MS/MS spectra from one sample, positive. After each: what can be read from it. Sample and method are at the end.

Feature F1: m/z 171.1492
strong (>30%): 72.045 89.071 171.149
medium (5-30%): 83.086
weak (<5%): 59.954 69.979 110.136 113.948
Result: By mass alone: 89.071 C3H9N2O+, 83.086 C6H11+. Formula: undetermined. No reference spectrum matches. tR 16 s.

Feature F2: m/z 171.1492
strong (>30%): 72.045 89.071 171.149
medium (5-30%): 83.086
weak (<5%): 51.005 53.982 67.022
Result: By mass alone: 89.071 C3H9N2O+, 83.086 C6H11+. Formula: undetermined. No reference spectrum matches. tR 12 s.

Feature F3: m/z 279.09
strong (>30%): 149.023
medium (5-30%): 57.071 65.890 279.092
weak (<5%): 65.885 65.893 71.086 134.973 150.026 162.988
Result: Formula: undetermined. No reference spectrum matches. tR 22 s.

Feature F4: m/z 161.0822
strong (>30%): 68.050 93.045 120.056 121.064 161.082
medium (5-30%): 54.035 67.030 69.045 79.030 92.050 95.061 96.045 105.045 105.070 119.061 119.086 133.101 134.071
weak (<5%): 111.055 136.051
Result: By mass alone: 134.071 C7H8N3+, 120.056 C6H6N3+, 119.086 C9H11+, 119.061 C7H7N2+, 105.070 C8H9+, 105.045 C6H5N2+, 96.045 C5H6NO+, 93.045 C5H5N2+, 92.050 C6H6N+, 79.030 C4H3N2+. Formula: undetermined. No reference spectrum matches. tR 18 s.

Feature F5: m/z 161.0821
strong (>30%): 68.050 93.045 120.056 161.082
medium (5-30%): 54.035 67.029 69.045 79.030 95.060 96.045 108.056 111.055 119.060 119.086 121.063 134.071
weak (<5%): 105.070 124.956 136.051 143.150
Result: By mass alone: 134.071 C7H8N3+, 120.056 C6H6N3+, 119.086 C9H11+, 119.060 C7H7N2+, 108.056 C5H6N3+, 105.070 C8H9+, 96.045 C5H6NO+, 93.045 C5H5N2+, 79.030 C4H3N2+, 69.045 C3H5N2+, 67.029 C3H3N2+. Formula: undetermined. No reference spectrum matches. tR 14 s.

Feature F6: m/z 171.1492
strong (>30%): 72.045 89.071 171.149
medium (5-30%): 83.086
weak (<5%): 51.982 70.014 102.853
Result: By mass alone: 89.071 C3H9N2O+, 83.086 C6H11+. Formula: undetermined. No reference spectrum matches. tR 8 s.

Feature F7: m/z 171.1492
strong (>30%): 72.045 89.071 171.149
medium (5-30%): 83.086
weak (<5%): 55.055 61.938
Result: By mass alone: 89.071 C3H9N2O+, 83.086 C6H11+, 72.045 C3H6NO+. Formula: undetermined. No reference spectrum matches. tR 22 s.

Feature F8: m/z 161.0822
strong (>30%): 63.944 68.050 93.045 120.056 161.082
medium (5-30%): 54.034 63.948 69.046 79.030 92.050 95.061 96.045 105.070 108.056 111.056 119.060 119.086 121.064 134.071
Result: By mass alone: 134.071 C7H8N3+, 120.056 C6H6N3+, 119.086 C9H11+, 119.060 C7H7N2+, 108.056 C5H6N3+, 105.070 C8H9+, 96.045 C5H6NO+, 93.045 C5H5N2+, 92.050 C6H6N+, 54.034 C3H4N+. Formula: undetermined. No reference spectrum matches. tR 11 s.

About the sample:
Organism or sample type: Euphorbiaceae
Mass spectrometer: Q-Exactive Plus
Preparation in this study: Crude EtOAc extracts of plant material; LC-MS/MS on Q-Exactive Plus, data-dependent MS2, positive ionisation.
Material: plant crude extract
Method: Q-Exactive Plus, ddMS2, positive mode
Extract: ethyl acetate
Setting: New Caledonia
Study: New Caledonian Euphorbiaceae part2
Repository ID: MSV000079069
